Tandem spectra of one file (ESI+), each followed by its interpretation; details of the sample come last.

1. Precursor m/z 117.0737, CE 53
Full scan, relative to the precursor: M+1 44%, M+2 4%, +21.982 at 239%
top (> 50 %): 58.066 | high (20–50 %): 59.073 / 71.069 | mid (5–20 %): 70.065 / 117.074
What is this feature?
Likely Proline, O=C(O)C1CCCN1 (C5H9NO2, [M+H]+). Likely class: Carboxylic acids and derivatives. The selected precursor is its M+1 isotope peak. tR 10.2 min.

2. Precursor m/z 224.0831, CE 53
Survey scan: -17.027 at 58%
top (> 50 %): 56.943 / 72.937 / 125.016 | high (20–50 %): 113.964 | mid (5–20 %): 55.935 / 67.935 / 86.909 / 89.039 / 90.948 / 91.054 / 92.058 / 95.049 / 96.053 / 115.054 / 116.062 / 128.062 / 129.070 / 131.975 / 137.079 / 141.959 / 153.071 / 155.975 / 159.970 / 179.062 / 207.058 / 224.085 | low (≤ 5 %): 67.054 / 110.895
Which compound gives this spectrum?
Composition C12H15ClNO+; not identified further. Much of the strong signal is not assigned to this ion. tR 10.2 min.

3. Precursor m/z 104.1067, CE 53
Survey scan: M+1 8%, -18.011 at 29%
top (> 50 %): 58.066 [C3H8N+ (C2H6O lost)] / 60.081 [C3H10N+ (C2H4O lost)] / 104.107 [precursor] | low (≤ 5 %): 59.073
Which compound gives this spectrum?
[M]+ of C5H14NO; a weak lead is Choline, C[N+](C)(C)CCO or something close to it. Likely class: Organonitrogen compounds. tR 10.2 min.
Possible structures for C5H14NO [M]+ (probability): Choline, C[N+](C)(C)CCO (46%); none of these (54%)

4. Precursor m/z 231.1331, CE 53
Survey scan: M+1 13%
top (> 50 %): 70.065 [C4H8N+] | high (20–50 %): 116.071 [C5H10NO2+]
Best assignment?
Ion formula probably C10H19N2O4+. Likely class: Carboxylic acids and derivatives. tR 10.2 min.

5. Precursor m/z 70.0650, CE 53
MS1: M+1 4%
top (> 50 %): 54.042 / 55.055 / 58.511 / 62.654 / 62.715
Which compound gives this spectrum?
Composition C4H8N+; not identified further. tR 10.2 min.

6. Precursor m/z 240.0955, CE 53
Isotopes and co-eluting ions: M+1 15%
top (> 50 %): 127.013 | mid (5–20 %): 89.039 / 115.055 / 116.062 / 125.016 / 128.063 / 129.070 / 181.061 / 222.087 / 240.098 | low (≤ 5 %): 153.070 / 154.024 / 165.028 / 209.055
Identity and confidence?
Composition C13H17ClNO+; not identified further. The selected precursor is its M+2 isotope peak. tR 10.2 min.

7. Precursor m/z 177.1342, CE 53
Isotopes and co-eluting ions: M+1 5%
top (> 50 %): 118.087 [C5H12NO2+ (CH5N3 lost)] | high (20–50 %): 58.066 [C3H8N+] / 59.073 | mid (5–20 %): 57.024 / 60.056 / 91.054 / 124.904 | low (≤ 5 %): 101.071 [C4H9N2O+ (C2H8N2O lost)]
Which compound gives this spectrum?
Ion formula probably C6H17N4O2+. tR 10.3 min.

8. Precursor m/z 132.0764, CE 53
top (> 50 %): 72.056 / 86.097 | high (20–50 %): 90.055 [C3H8NO2+ (CH2N2 lost)] / 132.077 [precursor] | mid (5–20 %): 55.030 [C2H3N2+ (C2H7NO2 lost)] / 58.066 [C3H8N+ (CH2N2O2 lost)] / 60.056 / 69.070 / 72.045 [C3H6NO+ (CH4N2O lost)] / 73.029 [C3H5O2+ (CH5N3 lost)] / 91.951 / 114.066 [C4H8N3O+ (H2O lost)] / 115.051 [C4H7N2O2+ (NH3 lost)] | low (≤ 5 %): 55.018 / 86.035 / 86.060
What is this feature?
Likely 3-Guanidinopropionic acid, NC(N)=NCCC(=O)O (C4H9N3O2, [M+H]+). Likely class: Organonitrogen compounds. The spectrum may be mixed. tR 10.3 min.
Possible structures for C4H9N3O2 [M+H]+ (probability): 3-Guanidinopropionic acid, NC(N)=NCCC(=O)O (72%); 3-(hydrazinylmethylideneamino)propanoic acid, NN=CNCCC(=O)O (5%); none of these (23%)

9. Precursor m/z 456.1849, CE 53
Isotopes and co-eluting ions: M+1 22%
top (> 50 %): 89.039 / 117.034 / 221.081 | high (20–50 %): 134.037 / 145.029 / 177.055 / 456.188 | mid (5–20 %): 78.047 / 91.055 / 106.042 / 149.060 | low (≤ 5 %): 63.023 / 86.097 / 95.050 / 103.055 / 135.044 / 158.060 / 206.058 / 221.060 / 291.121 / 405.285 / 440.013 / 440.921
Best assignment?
Ranked ion formulas (unconfirmed): C21H30NO10+, score 0.81. If C21H30NO10+: fragment formulas: 221.081 C12H13O4+, 177.055 C10H9O3+, 158.060 C10H8NO+, 149.060 C9H9O2+, 145.029 C9H5O2+, 117.034 C8H5O+, 91.055 C7H7+, 89.039 C7H5+, 63.023 C5H3+. tR 10.3 min.

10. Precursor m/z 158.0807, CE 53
top (> 50 %): 70.065 [C4H8N+ (C3H4O3 lost)] / 71.069 | high (20–50 %): 84.081 [C5H10N+ (C2H2O3 lost)] / 117.074 | mid (5–20 %): 58.066 [C3H8N+] / 98.097 / 112.076 [C6H10NO+ (CH2O2 lost)] / 116.071 [C5H10NO2+ (C2H2O lost)] | low (≤ 5 %): 56.050 / 67.054 [C5H7+ (C2H5NO3 lost)] / 102.055
What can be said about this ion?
Likely formula C7H11NO3 ([M+H]+, ion C7H12NO3+). The spectrum may be mixed. tR 10.3 min.
Possible structures for C7H11NO3 [M+H]+ (probability): N-acetylproline, CC(=O)N1CCCC1C(=O)O (21%); none of these (79%)

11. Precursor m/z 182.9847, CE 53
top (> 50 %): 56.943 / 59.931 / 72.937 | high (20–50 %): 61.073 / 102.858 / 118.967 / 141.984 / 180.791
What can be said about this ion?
Likely inorganic or metal-containing ion. tR 10.3 min.

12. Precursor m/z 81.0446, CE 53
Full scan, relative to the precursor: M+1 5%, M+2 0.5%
top (> 50 %): 54.034 [C3H4N+ (HCN lost)] | high (20–50 %): 53.998 / 81.045 [precursor] | low (≤ 5 %): 75.762
Annotation?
Likely formula C4H4N2 ([M+H]+, ion C4H5N2+). tR 10.4 min.
Possible structures for C4H4N2 [M+H]+ (probability): Pyrimidine, c1cncnc1 (29%); Pyridazine, c1ccnnc1 (7%); Pyrazine, c1cnccn1 (7%); none of these (57%)

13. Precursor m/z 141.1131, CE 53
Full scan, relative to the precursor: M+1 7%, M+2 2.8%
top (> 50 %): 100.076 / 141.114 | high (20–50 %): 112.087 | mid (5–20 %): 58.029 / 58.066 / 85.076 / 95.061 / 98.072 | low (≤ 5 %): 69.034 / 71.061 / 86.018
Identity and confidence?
Composition C6H13N4+; not identified further. tR 10.4 min.

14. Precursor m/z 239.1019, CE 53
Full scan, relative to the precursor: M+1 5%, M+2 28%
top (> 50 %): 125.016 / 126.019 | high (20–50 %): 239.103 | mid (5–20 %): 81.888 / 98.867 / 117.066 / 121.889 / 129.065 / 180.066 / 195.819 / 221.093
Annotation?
Ion formula probably C13H17ClNO+. The selected precursor is its M+1 isotope peak. tR 10.4 min.

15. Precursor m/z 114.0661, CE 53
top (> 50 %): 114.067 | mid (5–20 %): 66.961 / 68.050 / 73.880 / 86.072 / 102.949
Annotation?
Composition C4H8N3O+; not identified further. tR 10.4 min.

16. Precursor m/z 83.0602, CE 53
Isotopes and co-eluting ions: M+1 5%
top (> 50 %): 56.050 [C3H6N+ (HCN lost)] | high (20–50 %): 61.907 | mid (5–20 %): 64.403 / 68.435 / 69.761
Annotation?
Likely formula C4H6N2 ([M+H]+, ion C4H7N2+). This scan alone may not settle the call. tR 10.4 min.
Possible structures for C4H6N2 [M+H]+ (probability): Fomepizole, Cc1cn[nH]c1 (37%); 1-Methylimidazole, Cn1ccnc1 (12%); 4-methylimidazole, Cc1cnc[nH]1 (5%); none of these (46%)

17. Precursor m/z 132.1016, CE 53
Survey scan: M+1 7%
top (> 50 %): 86.060 [C4H8NO+ (C2H6O lost)] / 86.097 [C5H12N+ (CH2O2 lost)] | mid (5–20 %): 58.066 [C3H8N+ (C3H6O2 lost)] / 68.050 [C4H6N+ (C2H8O2 lost)] / 69.070 [C5H9+ (CH5NO2 lost)] / 132.102 [precursor] | low (≤ 5 %): 59.073 / 61.963 / 71.976 / 72.056 / 91.029 / 98.086 / 121.102 / 123.095
What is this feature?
Likely formula C6H13NO2 ([M+H]+, ion C6H14NO2+). Likely class: Carboxylic acids and derivatives. This scan alone may not settle the call. tR 10.4 min.
Possible structures for C6H13NO2 [M+H]+ (probability): Isoleucine, CCC(C)C(N)C(=O)O (25%); Leucine, CC(C)CC(N)C(=O)O (6%); none of these (69%)

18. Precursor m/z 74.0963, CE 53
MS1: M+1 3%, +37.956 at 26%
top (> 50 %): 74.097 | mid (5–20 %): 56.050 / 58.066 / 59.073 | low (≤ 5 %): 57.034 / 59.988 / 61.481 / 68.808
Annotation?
Likely formula C4H11N ([M+H]+, ion C4H12N+). tR 10.4 min.

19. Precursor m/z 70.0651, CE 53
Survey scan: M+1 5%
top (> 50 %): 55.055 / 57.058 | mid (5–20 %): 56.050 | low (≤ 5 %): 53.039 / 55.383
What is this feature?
Ion formula probably C4H8N+. tR 10.4 min.

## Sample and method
Organism: Rattus norvegicus
Instrument: Thermo Q Exactive Orbitrap
Material: serum
Treatment: vehicle (saline)
Health: control (group housed)
Time: 3 weeks treatment
Sample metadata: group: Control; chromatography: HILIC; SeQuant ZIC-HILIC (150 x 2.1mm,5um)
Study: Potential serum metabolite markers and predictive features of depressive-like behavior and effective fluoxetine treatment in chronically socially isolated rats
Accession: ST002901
